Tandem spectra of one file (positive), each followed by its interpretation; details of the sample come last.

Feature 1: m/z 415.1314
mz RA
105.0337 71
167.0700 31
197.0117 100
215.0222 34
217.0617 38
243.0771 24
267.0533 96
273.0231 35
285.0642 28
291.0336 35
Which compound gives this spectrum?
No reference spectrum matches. No formula scored well. RT 2.8 min.

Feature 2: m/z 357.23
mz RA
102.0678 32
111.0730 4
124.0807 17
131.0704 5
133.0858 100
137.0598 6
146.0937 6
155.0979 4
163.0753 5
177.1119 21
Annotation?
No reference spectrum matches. No formula scored well. Low-mass fragments fit 137.0598 C8H9O2+, 133.0858 C6H13O3+. Commonly read as 133.0858 (polyethylene glycol unit), though other structures fit. RT 2.8 min.

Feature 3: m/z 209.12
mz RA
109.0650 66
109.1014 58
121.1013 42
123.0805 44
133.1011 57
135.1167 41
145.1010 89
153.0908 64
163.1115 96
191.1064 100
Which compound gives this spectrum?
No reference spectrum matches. No formula scored well. RT 2.9 min.

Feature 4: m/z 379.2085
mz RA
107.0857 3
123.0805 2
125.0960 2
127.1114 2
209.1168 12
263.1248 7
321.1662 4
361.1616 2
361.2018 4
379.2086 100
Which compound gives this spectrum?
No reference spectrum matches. No formula scored well. Low-mass fragments fit 125.0960 C8H13O+, 123.0805 C8H11O+, 107.0857 C8H11+. RT 3.0 min.

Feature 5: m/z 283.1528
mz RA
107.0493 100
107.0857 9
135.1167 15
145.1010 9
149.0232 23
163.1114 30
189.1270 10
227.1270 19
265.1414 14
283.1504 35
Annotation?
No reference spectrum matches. No formula scored well. Low-mass fragments fit 163.1114 C11H15O+, 135.1167 C10H15+, 107.0493 C7H7O+. RT 3.1 min.

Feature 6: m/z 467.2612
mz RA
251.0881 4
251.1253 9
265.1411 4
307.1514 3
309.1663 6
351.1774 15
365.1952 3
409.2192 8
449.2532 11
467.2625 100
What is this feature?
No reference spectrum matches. No formula scored well. RT 3.3 min.

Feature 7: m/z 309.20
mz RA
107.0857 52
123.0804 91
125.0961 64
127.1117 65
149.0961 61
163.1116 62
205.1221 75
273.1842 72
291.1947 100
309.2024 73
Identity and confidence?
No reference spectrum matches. No formula scored well. Low-mass fragments fit 127.1117 C8H15O+, 125.0961 C8H13O+, 123.0804 C8H11O+. RT 3.4 min.

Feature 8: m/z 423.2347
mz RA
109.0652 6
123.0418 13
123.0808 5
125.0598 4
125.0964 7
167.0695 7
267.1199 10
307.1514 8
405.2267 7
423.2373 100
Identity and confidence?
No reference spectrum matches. No formula scored well. Low-mass fragments fit 125.0964 C8H13O+, 123.0808 C8H11O+, 109.0652 C7H9O+. RT 3.4 min.

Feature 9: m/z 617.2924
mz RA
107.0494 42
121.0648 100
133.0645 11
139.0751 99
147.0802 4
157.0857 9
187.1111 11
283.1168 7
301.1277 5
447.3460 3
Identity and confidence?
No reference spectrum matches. No formula scored well. Low-mass fragments fit 157.0857 C8H13O3+, 121.0648 C8H9O+, 107.0494 C7H7O+. RT 3.4 min.

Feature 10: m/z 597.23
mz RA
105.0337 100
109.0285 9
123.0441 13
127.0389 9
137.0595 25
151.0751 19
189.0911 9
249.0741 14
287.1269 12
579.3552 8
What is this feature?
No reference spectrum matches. No formula scored well. Low-mass fragments fit 127.0389 C6H7O3+, 123.0441 C7H7O2+, 109.0285 C6H5O2+. RT 3.5 min.

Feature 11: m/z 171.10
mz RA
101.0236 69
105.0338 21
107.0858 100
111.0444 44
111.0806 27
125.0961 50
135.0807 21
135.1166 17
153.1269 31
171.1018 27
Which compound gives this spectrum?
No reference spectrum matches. No formula scored well. Low-mass fragments fit 125.0961 C8H13O+, 107.0858 C8H11+, 101.0236 C4H5O3+. RT 3.6 min.

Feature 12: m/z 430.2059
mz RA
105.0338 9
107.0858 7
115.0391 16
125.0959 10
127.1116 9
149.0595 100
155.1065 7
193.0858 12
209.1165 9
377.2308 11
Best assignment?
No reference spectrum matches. No formula scored well. Low-mass fragments fit 127.1116 C8H15O+, 125.0959 C8H13O+, 115.0391 C5H7O3+. RT 3.7 min.

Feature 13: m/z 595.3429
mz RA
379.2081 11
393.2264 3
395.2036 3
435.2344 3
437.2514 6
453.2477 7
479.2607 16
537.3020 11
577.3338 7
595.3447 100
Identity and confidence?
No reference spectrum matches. No formula scored well. RT 3.7 min.

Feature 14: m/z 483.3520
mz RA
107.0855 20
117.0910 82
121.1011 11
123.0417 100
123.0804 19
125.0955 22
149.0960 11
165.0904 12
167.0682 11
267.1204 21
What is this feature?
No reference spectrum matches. No formula scored well. Low-mass fragments fit 123.0804 C8H11O+, 117.0910 C6H13O2+, 107.0855 C8H11+. RT 3.9 min.

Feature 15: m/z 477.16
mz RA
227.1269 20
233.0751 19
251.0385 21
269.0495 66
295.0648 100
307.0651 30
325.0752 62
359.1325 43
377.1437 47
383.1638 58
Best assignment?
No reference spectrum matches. No formula scored well. RT 4.0 min.

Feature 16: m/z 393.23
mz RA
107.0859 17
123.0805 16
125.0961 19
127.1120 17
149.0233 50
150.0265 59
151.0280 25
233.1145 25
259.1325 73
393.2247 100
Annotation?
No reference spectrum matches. No formula scored well. Low-mass fragments fit 127.1120 C8H15O+, 125.0961 C8H13O+, 107.0859 C8H11+. RT 4.0 min.

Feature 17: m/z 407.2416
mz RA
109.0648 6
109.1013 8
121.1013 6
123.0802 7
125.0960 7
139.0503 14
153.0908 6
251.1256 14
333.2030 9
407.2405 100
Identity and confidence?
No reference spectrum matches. No formula scored well. Low-mass fragments fit 139.0503 C6H7N2O2+, 125.0960 C8H13O+, 109.1013 C8H13+. RT 4.1 min.

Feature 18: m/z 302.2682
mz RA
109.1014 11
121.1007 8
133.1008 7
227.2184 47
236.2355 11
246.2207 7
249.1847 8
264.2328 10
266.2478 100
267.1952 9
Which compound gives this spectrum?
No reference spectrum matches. No formula scored well. RT 4.1 min.

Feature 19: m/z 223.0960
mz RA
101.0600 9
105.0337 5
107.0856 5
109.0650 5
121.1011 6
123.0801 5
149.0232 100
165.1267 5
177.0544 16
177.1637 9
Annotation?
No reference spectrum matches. No formula scored well. Low-mass fragments fit 101.0600 C5H9O2+. RT 4.1 min.

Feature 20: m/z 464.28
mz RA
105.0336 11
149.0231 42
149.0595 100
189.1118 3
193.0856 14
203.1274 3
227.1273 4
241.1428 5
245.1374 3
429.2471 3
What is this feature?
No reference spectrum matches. No formula scored well. RT 4.2 min.

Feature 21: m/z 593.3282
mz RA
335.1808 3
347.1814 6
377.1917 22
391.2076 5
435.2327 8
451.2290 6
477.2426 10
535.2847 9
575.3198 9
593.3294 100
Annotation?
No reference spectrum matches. No formula scored well. RT 4.3 min.

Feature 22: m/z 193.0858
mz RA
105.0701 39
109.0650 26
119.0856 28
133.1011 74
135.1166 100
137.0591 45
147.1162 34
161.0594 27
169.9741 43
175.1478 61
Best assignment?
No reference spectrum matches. No formula scored well. Low-mass fragments fit 133.1011 C10H13+, 119.0856 C9H11+, 105.0701 C8H9+. RT 4.3 min.

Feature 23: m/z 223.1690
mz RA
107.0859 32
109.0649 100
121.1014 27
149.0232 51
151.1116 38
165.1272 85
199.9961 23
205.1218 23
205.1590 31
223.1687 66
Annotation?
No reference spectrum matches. No formula scored well. Low-mass fragments fit 165.1272 C11H17O+, 151.1116 C10H15O+, 109.0649 C7H9O+. RT 4.3 min.

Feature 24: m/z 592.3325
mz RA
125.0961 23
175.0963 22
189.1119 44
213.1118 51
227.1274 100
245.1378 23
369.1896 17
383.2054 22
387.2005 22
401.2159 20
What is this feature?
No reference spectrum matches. No formula scored well. Low-mass fragments fit 125.0961 C8H13O+. RT 4.5 min.

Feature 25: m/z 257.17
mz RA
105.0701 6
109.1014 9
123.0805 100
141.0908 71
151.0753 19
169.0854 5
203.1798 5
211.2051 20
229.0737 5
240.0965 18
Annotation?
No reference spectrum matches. No formula scored well. Low-mass fragments fit 123.0805 C8H11O+, 109.1014 C8H13+. RT 4.5 min.

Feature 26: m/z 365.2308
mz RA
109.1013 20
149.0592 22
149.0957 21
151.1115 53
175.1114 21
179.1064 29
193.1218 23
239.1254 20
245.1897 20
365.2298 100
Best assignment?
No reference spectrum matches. No formula scored well. Low-mass fragments fit 151.1115 C10H15O+, 109.1013 C8H13+. RT 4.5 min.

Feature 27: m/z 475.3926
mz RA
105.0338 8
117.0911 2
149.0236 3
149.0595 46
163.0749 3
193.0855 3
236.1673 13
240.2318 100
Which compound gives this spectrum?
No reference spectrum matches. No formula scored well. RT 4.6 min.

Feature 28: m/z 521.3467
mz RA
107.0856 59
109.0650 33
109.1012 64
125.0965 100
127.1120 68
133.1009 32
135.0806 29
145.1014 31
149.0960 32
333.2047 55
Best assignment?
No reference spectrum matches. No formula scored well. Low-mass fragments fit 127.1120 C8H15O+, 125.0965 C8H13O+, 109.1012 C8H13+. RT 4.6 min.

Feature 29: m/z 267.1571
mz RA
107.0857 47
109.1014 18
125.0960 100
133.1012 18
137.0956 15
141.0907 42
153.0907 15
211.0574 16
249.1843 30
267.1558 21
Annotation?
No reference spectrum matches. No formula scored well. Low-mass fragments fit 141.0907 C8H13O2+, 133.1012 C10H13+, 125.0960 C8H13O+. RT 4.6 min.

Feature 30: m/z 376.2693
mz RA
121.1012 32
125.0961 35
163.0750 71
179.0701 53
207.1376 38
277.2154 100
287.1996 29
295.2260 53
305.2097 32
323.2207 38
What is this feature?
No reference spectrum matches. No formula scored well. Low-mass fragments fit 125.0961 C8H13O+. RT 4.6 min.

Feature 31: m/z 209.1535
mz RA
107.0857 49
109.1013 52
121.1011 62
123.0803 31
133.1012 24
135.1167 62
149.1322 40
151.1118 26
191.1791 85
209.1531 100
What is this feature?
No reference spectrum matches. No formula scored well. Low-mass fragments fit 135.1167 C10H15+, 109.1013 C8H13+, 107.0857 C8H11+. RT 4.7 min.

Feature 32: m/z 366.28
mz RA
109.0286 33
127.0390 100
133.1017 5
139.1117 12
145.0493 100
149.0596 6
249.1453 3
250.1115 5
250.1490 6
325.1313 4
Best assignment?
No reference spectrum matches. No formula scored well. Low-mass fragments fit 139.1117 C9H15O+, 127.0390 C6H7O3+, 109.0286 C6H5O2+. RT 4.8 min.

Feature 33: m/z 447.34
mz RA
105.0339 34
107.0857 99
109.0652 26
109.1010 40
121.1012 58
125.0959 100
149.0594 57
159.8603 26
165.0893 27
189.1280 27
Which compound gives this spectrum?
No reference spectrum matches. No formula scored well. Low-mass fragments fit 125.0959 C8H13O+, 109.1010 C8H13+, 107.0857 C8H11+. RT 4.9 min.

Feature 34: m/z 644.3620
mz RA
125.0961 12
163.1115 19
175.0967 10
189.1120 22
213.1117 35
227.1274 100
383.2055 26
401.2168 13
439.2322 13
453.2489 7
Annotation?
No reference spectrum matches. No formula scored well. Low-mass fragments fit 163.1115 C11H15O+, 125.0961 C8H13O+. RT 5.0 min.

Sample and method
The study covers: Homo sapiens, Felis catus
Acquired on: qExactive
Study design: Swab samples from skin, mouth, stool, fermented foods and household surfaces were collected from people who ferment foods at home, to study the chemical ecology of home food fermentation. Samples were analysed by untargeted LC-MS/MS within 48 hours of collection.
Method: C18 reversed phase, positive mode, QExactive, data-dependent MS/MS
Extract: 70% methanol swab extract
Project: Fermentation Festival Samples GNPS
Keywords: Fermentation
